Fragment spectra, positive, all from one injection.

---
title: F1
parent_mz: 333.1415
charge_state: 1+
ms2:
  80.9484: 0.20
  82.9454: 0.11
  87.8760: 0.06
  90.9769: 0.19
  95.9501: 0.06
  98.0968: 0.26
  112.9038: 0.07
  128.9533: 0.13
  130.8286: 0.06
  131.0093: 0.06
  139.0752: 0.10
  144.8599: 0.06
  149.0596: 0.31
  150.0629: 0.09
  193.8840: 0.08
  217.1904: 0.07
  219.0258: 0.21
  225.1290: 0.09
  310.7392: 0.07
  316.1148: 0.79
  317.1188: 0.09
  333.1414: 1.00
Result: Best ion formula, uncertain: C15H20F3N2O3+. tR 159 s.

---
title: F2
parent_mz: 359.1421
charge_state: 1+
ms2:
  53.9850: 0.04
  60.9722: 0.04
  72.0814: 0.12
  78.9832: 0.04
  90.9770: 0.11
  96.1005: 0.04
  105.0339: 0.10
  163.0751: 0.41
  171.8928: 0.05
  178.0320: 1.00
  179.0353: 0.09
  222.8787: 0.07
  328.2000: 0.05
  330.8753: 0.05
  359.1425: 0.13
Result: Ion C19H23N2O3S+, likely [M+H]+ of C19H22N2O3S; structure open. (p = 0.88). tR 171 s.
Ranked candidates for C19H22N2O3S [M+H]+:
  Dimethoxanate, CN(C)CCOCCOC(=O)N1c2ccccc2Sc2ccccc21: 13%
  Deacetyl-O-demethyldiltiazem, CN(C)CCN1C(=O)C(O)C(c2ccc(O)cc2)Sc2ccccc21: 5%
  CNCCN1C(=O)C(O)C(c2ccc(OC)cc2)Sc2ccccc21: 4%
  other: 78%
Assigned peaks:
  m/z 72.0814 C4H10N+
  m/z 105.0339 C7H5O+
  m/z 163.0751 C10H11O2+
  m/z 178.0320 C9H8NOS+
  m/z 359.1425 C19H23N2O3S+ (precursor)

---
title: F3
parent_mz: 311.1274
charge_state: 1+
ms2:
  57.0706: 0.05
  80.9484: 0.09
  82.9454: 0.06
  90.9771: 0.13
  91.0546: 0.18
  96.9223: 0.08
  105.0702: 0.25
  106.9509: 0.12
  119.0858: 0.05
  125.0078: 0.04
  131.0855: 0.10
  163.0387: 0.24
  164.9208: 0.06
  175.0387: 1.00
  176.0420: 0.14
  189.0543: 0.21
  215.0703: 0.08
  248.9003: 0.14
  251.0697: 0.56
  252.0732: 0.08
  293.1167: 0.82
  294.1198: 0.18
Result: Tentatively S,R-Warfarin alcohol, CC(O)CC(c1ccccc1)c1c(O)c2ccccc2oc1=O (C19H18O4, [M+H]+). Class: Coumarins and derivatives. (p = 0.70). tR 259 s.
Ranked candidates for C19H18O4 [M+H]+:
  S,R-Warfarin alcohol, CC(O)CC(c1ccccc1)c1c(O)c2ccccc2oc1=O: 70%
  other: 30%
Assigned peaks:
  m/z 57.0706 C4H9+
  m/z 91.0546 C7H7+
  m/z 105.0702 C8H9+
  m/z 119.0858 C9H11+
  m/z 131.0855 C10H11+
  m/z 163.0387 C9H7O3+
  m/z 175.0387 C10H7O3+
  m/z 189.0543 C11H9O3+
  m/z 215.0703 C13H11O3+
  m/z 251.0697 C16H11O3+
  m/z 293.1167 C19H17O3+

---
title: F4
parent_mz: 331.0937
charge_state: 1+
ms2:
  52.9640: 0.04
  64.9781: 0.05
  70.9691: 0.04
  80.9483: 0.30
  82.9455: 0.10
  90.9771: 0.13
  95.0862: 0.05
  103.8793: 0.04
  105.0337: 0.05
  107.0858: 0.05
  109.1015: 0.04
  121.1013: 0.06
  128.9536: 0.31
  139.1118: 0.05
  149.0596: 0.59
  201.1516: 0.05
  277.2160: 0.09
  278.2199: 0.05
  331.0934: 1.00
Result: Composition C19H16NaO4+; not identified further. Another ion of the same compound would help confirm this. tR 269 s.

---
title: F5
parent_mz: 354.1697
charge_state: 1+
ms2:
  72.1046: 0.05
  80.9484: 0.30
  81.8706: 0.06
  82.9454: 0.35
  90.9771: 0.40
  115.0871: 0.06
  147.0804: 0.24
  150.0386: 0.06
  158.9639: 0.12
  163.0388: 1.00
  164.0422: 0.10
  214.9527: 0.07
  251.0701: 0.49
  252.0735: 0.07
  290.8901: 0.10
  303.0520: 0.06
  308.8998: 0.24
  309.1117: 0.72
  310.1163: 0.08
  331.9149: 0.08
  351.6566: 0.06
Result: Tentative formulas, best first: C21H24NO4+, score 0.59. Top candidate: [M+H]+ of C21H23NO4. Assuming C21H24NO4+: fragment formulas: 309.1117 C19H17O4+, 251.0701 C16H11O3+, 163.0388 C9H7O3+, 147.0804 C10H11O+. Losses from the precursor: C2H7N to 309.1117. tR 270 s.

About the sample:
Species: Homo sapiens
Mass spectrometer: Q Exactive
Material: blood plasma
Dataset: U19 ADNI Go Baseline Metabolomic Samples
Tags: plasma
